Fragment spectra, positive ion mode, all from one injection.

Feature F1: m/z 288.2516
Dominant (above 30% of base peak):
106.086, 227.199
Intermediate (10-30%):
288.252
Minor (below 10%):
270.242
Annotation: Likely Lauryl diethanolamide, CCCCCCCCCCCC(=O)N(CCO)CCO or a close isomer (C16H33NO3, [M+H]+). Likely class: Fatty Acyls. (p = 0.83). Elutes at 3.1 min.
Peak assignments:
m/z 106.086 C4H12NO2+
m/z 227.199 C14H27O2+ loss of C2H7NO
m/z 270.242 C16H32NO2+ loss of H2O
m/z 288.252 C16H34NO3+ (precursor)
Candidates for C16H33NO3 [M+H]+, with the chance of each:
Lauryl diethanolamide, CCCCCCCCCCCC(=O)N(CCO)CCO: 43%
something else: 57%

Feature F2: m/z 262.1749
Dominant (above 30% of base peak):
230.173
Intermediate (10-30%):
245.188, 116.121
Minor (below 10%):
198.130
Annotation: Tentative composition C11H24N3O4+. A better scan would help confirm this. Some main peaks are unassigned, so the spectrum may be mixed. Elutes at 3.4 min.

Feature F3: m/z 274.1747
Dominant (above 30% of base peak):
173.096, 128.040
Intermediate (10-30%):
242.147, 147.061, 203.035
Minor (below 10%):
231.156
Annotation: Tentative composition C12H24N3O4+. A better scan would help confirm this. Elutes at 3.8 min.

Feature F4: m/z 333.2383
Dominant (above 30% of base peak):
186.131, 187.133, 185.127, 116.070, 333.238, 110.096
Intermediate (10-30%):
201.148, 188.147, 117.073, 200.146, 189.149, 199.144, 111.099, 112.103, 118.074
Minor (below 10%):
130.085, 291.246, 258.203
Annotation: By mass alone: 130.085 C6H12NO2+, 116.070 C5H10NO2+, 110.096 C7H12N+. Elutes at 3.8 min.

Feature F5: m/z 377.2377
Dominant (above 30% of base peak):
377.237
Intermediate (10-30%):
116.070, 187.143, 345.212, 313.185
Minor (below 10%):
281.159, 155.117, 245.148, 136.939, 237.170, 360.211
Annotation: [M+H]+ of C16H32N4O6; best candidate, uncertain: COC(=O)NCCCNCCCCN(CCCNC(=O)OC)C(=O)OC. (p = 0.70). Elutes at 3.4 min.
Peak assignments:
m/z 116.070 C5H10NO2+
m/z 155.117 C8H15N2O+
m/z 187.143 C9H19N2O2+
m/z 245.148 C11H21N2O4+
m/z 281.159 C13H21N4O3+ loss of C3H12O3
m/z 313.185 C14H25N4O4+ loss of C2H8O2
m/z 345.212 C15H29N4O5+ loss of CH4O
m/z 360.211 C16H30N3O6+ loss of NH3
m/z 377.237 C16H33N4O6+ (precursor)
Candidates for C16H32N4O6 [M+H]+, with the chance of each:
COC(=O)NCCCNCCCCN(CCCNC(=O)OC)C(=O)OC: 70%
something else: 30%

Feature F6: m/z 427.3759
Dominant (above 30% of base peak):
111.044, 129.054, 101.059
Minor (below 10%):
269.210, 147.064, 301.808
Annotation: Ion C26H51O4+, likely [M+H]+ of C26H50O4; structure open. Likely class: Fatty Acyls. (p = 0.99). Elutes at 4.3 min.
Peak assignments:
m/z 101.059 C5H9O2+
m/z 111.044 C6H7O2+
m/z 129.054 C6H9O3+
m/z 147.064 C6H11O4+
m/z 269.210 C16H29O3+
Candidates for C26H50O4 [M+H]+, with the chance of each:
bis(8-methylnonyl) hexanedioate, CC(C)CCCCCCCOC(=O)CCCCC(=O)OCCCCCCCC(C)C: 21%
didecyl hexanedioate, CCCCCCCCCCOC(=O)CCCCC(=O)OCCCCCCCCCC: 8%
bis(5-methyl-2-propan-2-ylhexyl) hexanedioate, CC(C)CCC(COC(=O)CCCCC(=O)OCC(CCC(C)C)C(C)C)C(C)C: 3%
something else: 68%

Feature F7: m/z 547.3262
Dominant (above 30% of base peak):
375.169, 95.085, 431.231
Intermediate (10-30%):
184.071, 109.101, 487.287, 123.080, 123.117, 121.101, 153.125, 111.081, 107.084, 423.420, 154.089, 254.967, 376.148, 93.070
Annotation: By mass alone: 123.117 C9H15+, 123.080 C8H11O+, 121.101 C9H13+, 111.081 C7H11O+, 109.101 C8H13+, 107.084 C8H11+, 95.085 C7H11+, 93.070 C7H9+. Elutes at 3.2 min.

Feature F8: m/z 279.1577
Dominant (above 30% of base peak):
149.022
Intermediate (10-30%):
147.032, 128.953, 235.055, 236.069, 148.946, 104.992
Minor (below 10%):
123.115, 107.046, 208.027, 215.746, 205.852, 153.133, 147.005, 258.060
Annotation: Ion C16H23O4+, likely [M+H]+ of C16H22O4; structure open. Elutes at 3.3 min.

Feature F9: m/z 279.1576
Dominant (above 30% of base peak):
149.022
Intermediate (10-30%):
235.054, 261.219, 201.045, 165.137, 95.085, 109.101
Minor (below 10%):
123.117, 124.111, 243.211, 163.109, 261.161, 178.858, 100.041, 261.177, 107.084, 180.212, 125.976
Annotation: Ion C16H23O4+, likely [M+H]+ of C16H22O4; structure open. (p = 0.80). Elutes at 4.4 min.
Peak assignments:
m/z 95.085 C7H11+
m/z 109.101 C8H13+
m/z 123.117 C9H15+
m/z 149.022 C8H5O3+
Candidates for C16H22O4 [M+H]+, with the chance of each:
Dibutyl phthalate, CCCCOC(=O)c1ccccc1C(=O)OCCCC: 11%
Diisobutyl phthalate, CC(C)COC(=O)c1ccccc1C(=O)OCC(C)C: 3%
Octyl hydrogen phthalate, CCCCCCCCOC(=O)c1ccccc1C(=O)O: 3%
something else: 83%

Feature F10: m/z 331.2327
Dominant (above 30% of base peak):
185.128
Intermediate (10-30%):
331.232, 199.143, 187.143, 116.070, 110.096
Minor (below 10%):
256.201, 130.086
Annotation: Formula candidates: C15H31N4O4+ 0.20. By mass alone: 116.070 C5H10NO2+, 110.096 C7H12N+. Elutes at 3.5 min.

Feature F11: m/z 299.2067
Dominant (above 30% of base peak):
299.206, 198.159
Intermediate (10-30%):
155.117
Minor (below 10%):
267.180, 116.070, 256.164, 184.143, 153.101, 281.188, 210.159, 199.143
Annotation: Formula candidates: C14H27N4O3+ 0.12. By mass alone: 155.117 C8H15N2O+, 153.101 C8H13N2O+, 116.070 C5H10NO2+. Elutes at 3.8 min.

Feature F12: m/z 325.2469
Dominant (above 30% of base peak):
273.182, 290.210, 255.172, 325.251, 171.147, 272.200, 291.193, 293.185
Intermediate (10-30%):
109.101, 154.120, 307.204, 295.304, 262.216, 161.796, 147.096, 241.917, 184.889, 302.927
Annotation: Neutral losses: H2O + NH3 to 290.210. By mass alone: 109.101 C8H13+. Elutes at 4.5 min.

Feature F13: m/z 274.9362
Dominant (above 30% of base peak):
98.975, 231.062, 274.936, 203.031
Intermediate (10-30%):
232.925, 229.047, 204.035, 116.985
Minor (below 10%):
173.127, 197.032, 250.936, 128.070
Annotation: Reads as inorganic or metal-containing ion. (p = 0.80). Elutes at 3.6 min.

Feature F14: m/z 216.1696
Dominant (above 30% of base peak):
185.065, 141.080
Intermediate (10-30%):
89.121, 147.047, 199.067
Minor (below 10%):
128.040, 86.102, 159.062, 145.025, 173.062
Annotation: Composition C10H22N3O2+; not identified further. A better scan would help confirm this. Some main peaks are unassigned, so the spectrum may be mixed. Elutes at 3.7 min.

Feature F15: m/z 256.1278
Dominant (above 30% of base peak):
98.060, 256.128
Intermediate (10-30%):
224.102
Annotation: Formula candidates: C11H18N3O4+ 0.89. The first would be C11H17N3O4 as [M+H]+. Under C11H18N3O4+: fragment formulas: 224.102 C10H14N3O3+, 98.060 C5H8NO+. Neutral losses: CH4O to 224.102. Elutes at 4.1 min.

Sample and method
Species: Mus musculus
Instrument: LTQ Orbitrap Velos Pro
Preparation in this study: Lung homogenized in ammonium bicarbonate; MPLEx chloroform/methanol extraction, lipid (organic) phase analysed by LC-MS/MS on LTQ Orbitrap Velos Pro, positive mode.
Run details: method: lipidomics LC-MS/MS positive mode, LTQ Orbitrap Velos Pro; material: lung; time: 1 days
Data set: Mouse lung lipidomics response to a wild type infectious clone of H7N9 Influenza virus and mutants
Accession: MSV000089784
